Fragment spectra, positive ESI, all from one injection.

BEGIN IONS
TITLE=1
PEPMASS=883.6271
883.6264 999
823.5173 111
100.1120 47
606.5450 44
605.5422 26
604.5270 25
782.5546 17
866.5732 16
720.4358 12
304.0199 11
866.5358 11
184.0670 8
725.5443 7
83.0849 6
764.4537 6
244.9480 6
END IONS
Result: Fragments with one fitting formula: 100.1120 C6H14N+, 83.0849 C6H11+. RT 5.7 min.

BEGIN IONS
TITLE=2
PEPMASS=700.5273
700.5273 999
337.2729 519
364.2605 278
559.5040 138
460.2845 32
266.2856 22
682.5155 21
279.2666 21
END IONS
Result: Tentatively the lipid PE O-34:3 (C39H74NO7P, [M+H]+). RT 6.8 min.

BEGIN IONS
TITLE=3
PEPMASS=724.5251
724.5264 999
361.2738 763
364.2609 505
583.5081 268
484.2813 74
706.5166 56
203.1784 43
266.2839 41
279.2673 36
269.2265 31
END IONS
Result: Precursor loses C2H8NO4P to 583.5081. Tentatively the lipid PE O-36:5 (C41H74NO7P, [M+H]+). RT 6.7 min.

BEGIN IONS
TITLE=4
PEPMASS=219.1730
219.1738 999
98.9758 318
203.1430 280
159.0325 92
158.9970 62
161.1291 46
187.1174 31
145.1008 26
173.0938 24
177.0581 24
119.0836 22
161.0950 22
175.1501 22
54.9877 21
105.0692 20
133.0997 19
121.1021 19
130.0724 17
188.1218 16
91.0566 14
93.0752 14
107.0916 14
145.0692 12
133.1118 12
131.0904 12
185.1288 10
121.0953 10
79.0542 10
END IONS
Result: Ion formula probably C15H23O+. This scan alone may not settle the call. RT 5.6 min.

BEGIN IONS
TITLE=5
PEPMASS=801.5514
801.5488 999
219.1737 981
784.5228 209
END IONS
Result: Precursor loses NH3 to 784.5228. Tentatively Irganox 3114, CC(C)(C)c1cc(Cn2c(=O)n(Cc3cc(C(C)(C)C)c(O)c(C(C)(C)C)c3)c(=O)n(Cc3cc(C(C)(C)C)c(O)c(C(C)(C)C)c3)c2=O)cc(C(C)(C)C)c1O (C48H69N3O6, [M+NH4]+). Likely class: Benzene and substituted derivatives. RT 5.6 min.
Candidates for C48H69N3O6 [M+NH4]+, with the chance of each: 65% Irganox 3114, CC(C)(C)c1cc(Cn2c(=O)n(Cc3cc(C(C)(C)C)c(O)c(C(C)(C)C)c3)c(=O)n(Cc3cc(C(C)(C)C)c(O)c(C(C)(C)C)c3)c2=O)cc(C(C)(C)C)c1O; 35% not listed

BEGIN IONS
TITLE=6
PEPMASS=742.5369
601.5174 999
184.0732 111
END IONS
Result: Precursor loses C2H8NO4P to 601.5174. Ion formula probably C41H77NO8P+. RT 6.4 min.

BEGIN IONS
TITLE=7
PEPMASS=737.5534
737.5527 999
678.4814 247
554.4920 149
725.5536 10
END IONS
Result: Precursor loses C3H9N to 678.4814. Ion formula probably C40H79N2NaO6P+. RT 5.7 min.

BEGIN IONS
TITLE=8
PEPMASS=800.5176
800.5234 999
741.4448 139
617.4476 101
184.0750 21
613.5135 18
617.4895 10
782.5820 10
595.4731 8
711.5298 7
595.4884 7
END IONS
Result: Precursor loses C3H9N to 741.4448. Tentatively the lipid PC 36:6 (C44H76NO8P, [M+Na]+). RT 5.5 min.

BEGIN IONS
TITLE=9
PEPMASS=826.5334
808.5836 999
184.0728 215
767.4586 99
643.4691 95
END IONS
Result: Composition C46H78NNaO8P+; not identified further. This scan alone may not settle the call. RT 5.6 min.

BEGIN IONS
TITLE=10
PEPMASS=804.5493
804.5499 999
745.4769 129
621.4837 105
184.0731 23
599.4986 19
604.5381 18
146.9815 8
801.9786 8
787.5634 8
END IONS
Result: Precursor loses C3H9N to 745.4769. Likely formula C44H80NO8P ([M+Na]+, ion C44H80NNaO8P+). RT 6.0 min.

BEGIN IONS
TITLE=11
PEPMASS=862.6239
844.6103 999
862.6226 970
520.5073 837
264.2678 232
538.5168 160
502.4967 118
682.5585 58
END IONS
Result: Precursor loses H2O to 844.6103, C12H20O10 to 538.5168. Tentatively the lipid Hex2Cer 34:1;O2 (C46H87NO13, [M+H]+). RT 5.8 min.

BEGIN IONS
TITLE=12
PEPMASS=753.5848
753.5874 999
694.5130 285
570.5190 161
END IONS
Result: Precursor loses C3H9N to 694.5130. Ion formula probably C41H83N2NaO6P+. Likely class: Sphingolipids. RT 6.5 min.

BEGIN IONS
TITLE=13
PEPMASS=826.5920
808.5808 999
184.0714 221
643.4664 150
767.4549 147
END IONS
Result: Precursor loses H2O to 808.5808. Tentatively the lipid PC 38:4;O (C46H84NO9P, [M+H]+). This scan alone may not settle the call. RT 5.5 min.

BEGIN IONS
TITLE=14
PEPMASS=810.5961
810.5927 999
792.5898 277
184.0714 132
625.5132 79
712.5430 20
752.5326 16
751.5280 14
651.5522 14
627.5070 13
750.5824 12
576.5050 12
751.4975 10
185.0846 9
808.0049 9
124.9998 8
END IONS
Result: Probably PC 38:4, C46H84NO8P, as [M+H]+. This scan alone may not settle the call. RT 5.5 min.

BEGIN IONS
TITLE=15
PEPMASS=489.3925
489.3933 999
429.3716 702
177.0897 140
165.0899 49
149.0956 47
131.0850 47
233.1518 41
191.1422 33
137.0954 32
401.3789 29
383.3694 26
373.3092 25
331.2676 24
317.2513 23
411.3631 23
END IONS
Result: Precursor loses C2H4O2 to 429.3716. Composition C31H53O4+; not identified further. This scan alone may not settle the call. RT 5.7 min.

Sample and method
Study organism: Homo sapiens
Study design: Obese subfertile women underwent a very low energy diet with liquid meal replacement or standard dietary counseling and education. Plasma was profiled before and after the intervention to assess metabolic effects of weight reduction.
Data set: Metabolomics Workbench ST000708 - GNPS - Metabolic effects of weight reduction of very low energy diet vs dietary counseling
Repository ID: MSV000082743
